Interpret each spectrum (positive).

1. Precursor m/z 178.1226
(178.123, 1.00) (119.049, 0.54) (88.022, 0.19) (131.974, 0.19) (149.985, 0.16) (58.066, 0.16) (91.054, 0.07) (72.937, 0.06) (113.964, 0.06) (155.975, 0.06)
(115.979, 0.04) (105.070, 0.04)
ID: The ion is C11H16NO+. This scan alone may not settle the call. tR 2.0 min.
Structure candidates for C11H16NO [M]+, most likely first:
- (2-formylphenyl)methyl-trimethylazanium, C[N+](C)(C)Cc1ccccc1C=O: 0.24
- (3-formylphenyl)methyl-trimethylazanium, C[N+](C)(C)Cc1cccc(C=O)c1: 0.18
- trimethyl(phenacyl)azanium, C[N+](C)(C)CC(=O)c1ccccc1: 0.10
- (4-formylphenyl)methyl-trimethylazanium, C[N+](C)(C)Cc1ccc(C=O)cc1: 0.03
- something else: 0.45
Assigned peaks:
- 58.066 C3H8N+
- 91.054 C7H7+ (loss of C4H9NO)
- 105.070 C8H9+ (loss of C3H7NO)
- 119.049 C8H7O+ (loss of C3H9N)
- 178.123 C11H16NO+ precursor

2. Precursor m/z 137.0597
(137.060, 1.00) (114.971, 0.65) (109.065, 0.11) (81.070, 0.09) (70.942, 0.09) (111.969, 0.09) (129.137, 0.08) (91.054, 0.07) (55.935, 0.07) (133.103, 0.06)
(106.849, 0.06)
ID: The ion is C8H9O2+. tR 1.9 min.

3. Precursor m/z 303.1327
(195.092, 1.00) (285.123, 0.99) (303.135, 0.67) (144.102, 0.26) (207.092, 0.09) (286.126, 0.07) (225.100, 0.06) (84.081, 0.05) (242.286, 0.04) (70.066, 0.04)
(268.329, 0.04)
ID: Tentatively Aspergillspin B, OCC(O)C(O)CC(O)c1nccc2c1[nH]c1ccccc12 (C16H18N2O4, [M+H]+). tR 2.0 min.
Structure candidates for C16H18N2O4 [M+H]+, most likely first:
- Aspergillspin B, OCC(O)C(O)CC(O)c1nccc2c1[nH]c1ccccc12: 0.54
- something else: 0.46
Assigned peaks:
- 70.066 C4H8N+
- 84.081 C5H10N+
- 144.102 C7H14NO2+
- 195.092 C13H11N2+
- 207.092 C14H11N2+ (loss of C2H8O4)
- 285.123 C16H17N2O3+ (loss of H2O)
- 303.135 C16H19N2O4+ precursor

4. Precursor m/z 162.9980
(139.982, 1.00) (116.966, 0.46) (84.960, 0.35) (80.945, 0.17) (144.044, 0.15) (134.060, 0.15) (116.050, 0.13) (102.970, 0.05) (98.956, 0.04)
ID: Reads as inorganic or metal-containing ion. This scan alone may not settle the call. tR 2.0 min.

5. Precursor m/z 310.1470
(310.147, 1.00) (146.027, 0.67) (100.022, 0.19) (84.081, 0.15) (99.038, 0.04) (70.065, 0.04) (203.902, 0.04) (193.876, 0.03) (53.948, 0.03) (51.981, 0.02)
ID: Ion formula probably C16H24NO3S+. This scan alone may not settle the call. tR 1.9 min.
Structure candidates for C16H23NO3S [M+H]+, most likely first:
- CCC(C)(C)c1ccc(OCC2NC(C(=O)O)CS2)cc1: 0.17
- Cc1ccc(C(C)(C)C)c(OCC2NC(C(=O)O)CS2)c1: 0.03
- something else: 0.80
Assigned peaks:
- 70.065 C4H8N+
- 84.081 C5H10N+
- 100.022 C4H6NS+
- 146.027 C5H8NO2S+
- 310.147 C16H24NO3S+ precursor

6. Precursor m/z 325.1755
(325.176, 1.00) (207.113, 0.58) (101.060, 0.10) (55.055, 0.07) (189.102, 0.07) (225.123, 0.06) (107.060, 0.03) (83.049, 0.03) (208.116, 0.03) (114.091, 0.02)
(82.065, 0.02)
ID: Ion formula probably C16H25N2O5+. This scan alone may not settle the call. tR 1.9 min.
Assigned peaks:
- 55.055 C4H7+
- 83.049 C5H7O+
- 101.060 C5H9O2+
- 107.060 C6H7N2+
- 189.102 C11H13N2O+
- 207.113 C11H15N2O2+
- 225.123 C11H17N2O3+
- 325.176 C16H25N2O5+ precursor

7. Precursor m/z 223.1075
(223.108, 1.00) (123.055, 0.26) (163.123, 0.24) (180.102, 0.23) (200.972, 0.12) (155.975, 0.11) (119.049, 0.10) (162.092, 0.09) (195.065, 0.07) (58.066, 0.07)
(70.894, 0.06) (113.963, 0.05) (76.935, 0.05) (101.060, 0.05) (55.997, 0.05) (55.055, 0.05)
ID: Tentatively 5-(3-carbamoylpyridin-1-ium-1-yl)pentanoic acid, NC(=O)c1ccc[n+](CCCCC(=O)O)c1 (C11H15N2O3, [M]+). tR 1.8 min.
Structure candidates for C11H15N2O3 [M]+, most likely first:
- 5-(3-carbamoylpyridin-1-ium-1-yl)pentanoic acid, NC(=O)c1ccc[n+](CCCCC(=O)O)c1: 0.69
- something else: 0.31
Assigned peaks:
- 55.055 C4H7+
- 58.066 C3H8N+
- 101.060 C5H9O2+
- 119.049 C8H7O+
- 123.055 C6H7N2O+
- 162.092 C10H12NO+ (loss of CH3NO2)
- 180.102 C10H14NO2+ (loss of HNCO)
- 223.108 C11H15N2O3+ precursor

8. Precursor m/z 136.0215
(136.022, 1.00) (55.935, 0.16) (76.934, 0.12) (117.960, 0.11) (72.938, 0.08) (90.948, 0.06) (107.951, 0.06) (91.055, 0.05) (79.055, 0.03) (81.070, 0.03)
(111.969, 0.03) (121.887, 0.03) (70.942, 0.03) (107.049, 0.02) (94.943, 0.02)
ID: Reads as inorganic or metal-containing ion. tR 2.0 min.

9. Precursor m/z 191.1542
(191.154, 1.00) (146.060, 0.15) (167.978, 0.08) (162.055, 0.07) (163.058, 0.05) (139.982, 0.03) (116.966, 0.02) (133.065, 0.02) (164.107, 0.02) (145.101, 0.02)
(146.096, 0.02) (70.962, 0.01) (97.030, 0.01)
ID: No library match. Formula: undetermined. Precursor loses C2H7N to 146.096. Low-mass fragments fit 146.096 C10H12N+, 145.101 C11H13+. tR 2.0 min.

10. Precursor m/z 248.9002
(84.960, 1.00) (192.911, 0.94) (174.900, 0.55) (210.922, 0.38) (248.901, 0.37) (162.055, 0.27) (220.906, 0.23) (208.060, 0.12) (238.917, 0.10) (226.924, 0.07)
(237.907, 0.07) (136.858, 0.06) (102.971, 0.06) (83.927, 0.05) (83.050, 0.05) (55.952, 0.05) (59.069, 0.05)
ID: Reads as inorganic or metal-containing ion. tR 1.7 min.

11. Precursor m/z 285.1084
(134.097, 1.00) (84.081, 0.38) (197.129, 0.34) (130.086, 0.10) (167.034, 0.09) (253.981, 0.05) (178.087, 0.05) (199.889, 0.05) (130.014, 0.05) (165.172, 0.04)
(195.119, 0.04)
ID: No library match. Candidate ion formulas, none certain: C12H17N2O6+ (79% of fragment height). The first would be C12H16N2O6 as [M+H]+. Assuming C12H17N2O6+: main product ions: 197.129 C10H17N2O2+, 178.087 C10H12NO2+, 167.034 C8H7O4+, 134.097 C9H12N+, 130.086 C6H12NO2+, 130.014 C4H4NO4+, 84.081 C5H10N+. tR 1.9 min.

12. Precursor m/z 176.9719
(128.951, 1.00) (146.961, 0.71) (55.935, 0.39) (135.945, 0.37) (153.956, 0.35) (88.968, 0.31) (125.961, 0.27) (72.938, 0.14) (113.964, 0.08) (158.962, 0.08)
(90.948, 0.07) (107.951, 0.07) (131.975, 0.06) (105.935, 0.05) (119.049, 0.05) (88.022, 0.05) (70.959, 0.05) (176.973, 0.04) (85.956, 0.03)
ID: Reads as inorganic or metal-containing ion. tR 1.8 min.

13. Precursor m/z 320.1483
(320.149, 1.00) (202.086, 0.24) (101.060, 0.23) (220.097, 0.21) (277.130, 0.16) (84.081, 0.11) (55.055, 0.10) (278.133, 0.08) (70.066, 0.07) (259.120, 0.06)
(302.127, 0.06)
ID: Ion formula probably C17H22NO5+. tR 2.0 min.
Assigned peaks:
- 55.055 C4H7+
- 70.066 C4H8N+
- 84.081 C5H10N+
- 101.060 C5H9O2+
- 202.086 C12H12NO2+
- 220.097 C12H14NO3+
- 259.120 C15H17NO3+•
- 277.130 C15H19NO4+•
- 320.149 C17H22NO5+ precursor

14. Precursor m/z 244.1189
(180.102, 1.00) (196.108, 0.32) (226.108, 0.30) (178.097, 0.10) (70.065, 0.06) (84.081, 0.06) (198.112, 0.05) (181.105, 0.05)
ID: Ion C11H18NO5+, likely [M+H]+ of C11H17NO5; structure open. tR 1.8 min.
Assigned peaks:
- 70.065 C4H8N+
- 84.081 C5H10N+
- 180.102 C10H14NO2+ (loss of CH2O2 + H2O)
- 226.108 C11H16NO4+ (loss of H2O)

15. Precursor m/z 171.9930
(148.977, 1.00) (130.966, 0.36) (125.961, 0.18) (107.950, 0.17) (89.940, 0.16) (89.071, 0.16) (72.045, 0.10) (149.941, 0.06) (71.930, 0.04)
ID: Reads as inorganic or metal-containing ion. tR 1.9 min.

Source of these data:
Organism: Rattus norvegicus
Mass spectrometer: Q Exactive
Preparation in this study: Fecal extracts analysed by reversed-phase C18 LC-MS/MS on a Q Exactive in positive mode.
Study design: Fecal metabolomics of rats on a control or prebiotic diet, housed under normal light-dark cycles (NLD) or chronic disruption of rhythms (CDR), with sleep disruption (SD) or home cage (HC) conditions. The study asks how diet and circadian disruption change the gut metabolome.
Material: feces
Treatment: prebiotic diet
Project: ONR Primary - Rat - fecal
